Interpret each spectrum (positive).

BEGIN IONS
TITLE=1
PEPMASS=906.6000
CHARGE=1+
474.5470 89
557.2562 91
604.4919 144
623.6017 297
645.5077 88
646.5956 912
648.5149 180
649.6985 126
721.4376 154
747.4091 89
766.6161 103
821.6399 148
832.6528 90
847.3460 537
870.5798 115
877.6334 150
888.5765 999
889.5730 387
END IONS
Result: Precursor loses NH3 to 889.5730, 2 H2O to 870.5798. tR 2157 s.

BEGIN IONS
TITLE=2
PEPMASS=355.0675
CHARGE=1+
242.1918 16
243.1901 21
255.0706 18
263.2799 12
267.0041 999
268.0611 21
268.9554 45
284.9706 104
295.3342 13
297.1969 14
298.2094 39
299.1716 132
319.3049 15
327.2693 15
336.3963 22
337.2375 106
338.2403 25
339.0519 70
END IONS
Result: Reads as inorganic or metal-containing ion. This scan alone may not settle the call. (p = 0.70). tR 2158 s.

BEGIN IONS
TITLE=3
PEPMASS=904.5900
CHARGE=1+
299.0320 37
308.1048 41 C22H14NO+
387.2626 38
603.6768 80
605.4437 179
620.1741 31
622.6046 41
631.6844 33
661.6102 56 C43H81O4+
706.5447 29
721.6147 269
802.5076 39
819.6419 58
844.6806 48
845.5499 999 C45H82O12P+ (C2H5NO lost)
886.6664 239
887.6921 174
894.9203 62
END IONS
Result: Tentatively the lipid PI 38:4 (C47H83O13P, [M+NH4]+). This scan alone may not settle the call. (p = 0.69). tR 2116 s.

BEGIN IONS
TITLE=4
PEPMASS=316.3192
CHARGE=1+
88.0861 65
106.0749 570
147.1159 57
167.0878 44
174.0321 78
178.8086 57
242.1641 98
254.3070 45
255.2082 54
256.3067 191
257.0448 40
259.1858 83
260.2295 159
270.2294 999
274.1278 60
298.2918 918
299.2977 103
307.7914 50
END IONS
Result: Best ion formula, uncertain: C19H42NO2+. tR 2145 s.

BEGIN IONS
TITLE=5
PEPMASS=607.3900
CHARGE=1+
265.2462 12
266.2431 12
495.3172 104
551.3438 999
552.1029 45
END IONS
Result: Best ion formula, uncertain: C38H56O4P+. This scan alone may not settle the call. tR 2105 s.

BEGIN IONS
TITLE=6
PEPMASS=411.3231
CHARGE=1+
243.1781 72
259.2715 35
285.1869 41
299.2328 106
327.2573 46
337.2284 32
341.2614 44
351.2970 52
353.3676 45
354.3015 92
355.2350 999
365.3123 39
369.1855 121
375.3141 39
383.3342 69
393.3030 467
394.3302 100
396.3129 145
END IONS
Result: Best ion formula, uncertain: C28H43O2+. This scan alone may not settle the call. tR 2117 s.

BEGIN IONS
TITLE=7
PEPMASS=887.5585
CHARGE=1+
265.0326 12
269.2169 23
282.9763 307
341.2540 62
343.2589 36
545.5054 27
563.6133 18
603.3378 17
605.5157 134
627.5667 999 C42H75O3+
628.5969 13
645.6091 35
702.6981 10
756.6055 49
802.6166 65
868.9841 12
869.7174 32
END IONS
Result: Tentatively the lipid PI 38:4 (C47H83O13P, [M+H]+). This scan alone may not settle the call. (p = 0.67). tR 2140 s.

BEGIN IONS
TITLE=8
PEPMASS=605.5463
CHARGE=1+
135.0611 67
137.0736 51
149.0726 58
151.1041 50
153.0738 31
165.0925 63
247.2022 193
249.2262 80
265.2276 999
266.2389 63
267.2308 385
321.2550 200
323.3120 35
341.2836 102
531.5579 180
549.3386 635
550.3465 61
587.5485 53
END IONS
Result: Best ion formula, uncertain: C39H73O4+. This scan alone may not settle the call. tR 2125 s.

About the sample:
Organism: Homo sapiens
Instrument: LTQ Orbitrap Velos
Preparation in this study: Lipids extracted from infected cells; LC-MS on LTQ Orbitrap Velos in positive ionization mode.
Sample metadata: method: lipidomics, positive ionization, LTQ Orbitrap Velos; treatment: icSARS-CoV infection; dose: MOI 5; time: 24 h post-infection; material: cells; strain: 2B4
Project: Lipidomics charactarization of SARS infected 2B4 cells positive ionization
Tags: proteomics
